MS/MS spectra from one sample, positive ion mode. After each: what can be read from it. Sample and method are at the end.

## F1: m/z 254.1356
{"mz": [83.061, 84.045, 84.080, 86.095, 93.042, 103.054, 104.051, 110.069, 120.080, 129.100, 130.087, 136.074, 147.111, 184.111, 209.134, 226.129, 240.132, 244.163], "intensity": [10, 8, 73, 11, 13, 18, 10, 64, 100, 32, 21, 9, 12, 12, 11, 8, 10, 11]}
Small ions: 130.087 C6H12NO2+, 86.095 C5H12N+, 84.080 C5H10N+, 84.045 C4H6NO+, 83.061 C4H7N2+. Commonly read as 84.080 (lysine or pipecolate immonium), though other structures fit. RT 123 s.

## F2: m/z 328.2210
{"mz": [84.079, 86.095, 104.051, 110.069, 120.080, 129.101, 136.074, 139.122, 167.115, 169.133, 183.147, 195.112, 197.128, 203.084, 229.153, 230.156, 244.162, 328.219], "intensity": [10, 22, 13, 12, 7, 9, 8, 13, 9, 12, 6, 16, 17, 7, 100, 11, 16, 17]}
Likely formula C16H29N3O4 ([M+H]+, ion C16H30N3O4+). Class: Carboxylic acids and derivatives. RT 137 s.
Peak formulas, by exact mass: 84.079 C5H10N+; 86.095 C5H12N+; 120.080 C8H10N+; 129.101 C6H13N2O+; 136.074 C8H10NO+; 139.122 C8H15N2+; 169.133 C9H17N2O+; 183.147 C10H19N2O+; 195.112 C10H15N2O2+; 197.128 C10H17N2O2+; 229.153 C11H21N2O3+ (loss of C5H9NO); 244.162 C11H22N3O3+ (loss of C5H8O); 328.219 C16H30N3O4+ precursor
Structure candidates for C16H29N3O4 [M+H]+, most likely first: Diprotin B, CC(C)CC(NC(=O)C1CCCN1C(=O)C(N)C(C)C)C(=O)O, p=0.30; CCC(C)C(NC(=O)C1CCCN1C(=O)C(N)C(C)C)C(=O)O, p=0.30; other, p=0.40

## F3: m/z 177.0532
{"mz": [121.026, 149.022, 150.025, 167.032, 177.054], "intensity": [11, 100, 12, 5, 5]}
Composition C10H9O3+; not identified further. This scan alone may not settle the call. RT 216 s.
Peak formulas, by exact mass: 149.022 C8H5O3+ (loss of C2H4); 177.054 C10H9O3+ precursor
Structure candidates for C10H10O4 [M+H-H2O]+, most likely first: Monoethyl phthalate, CCOC(=O)c1ccccc1C(=O)O, p=0.32; other, p=0.68

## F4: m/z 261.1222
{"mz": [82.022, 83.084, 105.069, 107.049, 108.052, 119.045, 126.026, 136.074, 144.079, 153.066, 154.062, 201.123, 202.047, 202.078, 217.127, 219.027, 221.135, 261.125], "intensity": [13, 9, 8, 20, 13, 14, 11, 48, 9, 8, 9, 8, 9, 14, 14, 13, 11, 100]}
Neutral losses: C3H9N to 202.047. Small ions: 83.084 C6H11+. RT 224 s.

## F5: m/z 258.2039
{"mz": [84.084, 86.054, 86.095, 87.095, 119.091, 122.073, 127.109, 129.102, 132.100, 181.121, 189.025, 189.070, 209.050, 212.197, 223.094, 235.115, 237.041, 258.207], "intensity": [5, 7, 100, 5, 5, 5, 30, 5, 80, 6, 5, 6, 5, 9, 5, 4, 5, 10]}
Likely formula C14H27NO3 ([M+H]+, ion C14H28NO3+). This scan alone may not settle the call. RT 228 s.
Peak formulas, by exact mass: 86.095 C5H12N+; 132.100 C6H14NO2+; 181.121 C11H17O2+ (loss of C3H11NO); 258.207 C14H28NO3+ precursor

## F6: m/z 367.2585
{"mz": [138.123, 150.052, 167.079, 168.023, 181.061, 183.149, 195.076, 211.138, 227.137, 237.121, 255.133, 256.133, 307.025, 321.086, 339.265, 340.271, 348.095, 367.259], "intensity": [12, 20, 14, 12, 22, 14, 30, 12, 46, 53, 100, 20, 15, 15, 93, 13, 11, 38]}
Ranked ion formulas (unconfirmed): C20H35N2O4+, score 0.25. RT 317 s.

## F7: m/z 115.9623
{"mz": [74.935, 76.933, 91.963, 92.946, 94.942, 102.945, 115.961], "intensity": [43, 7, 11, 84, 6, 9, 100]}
Likely inorganic or metal-containing ion. This scan alone may not settle the call. RT 392 s.

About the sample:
Source: Escherichia coli
Mass spectrometer: maXis 4G
Extract: solid-phase extraction, methanol eluate
Material: culture supernatant
Medium: tryptic soy broth
Dataset: AMG Bloom Attack
Keywords: bacteria, cultures, bloom
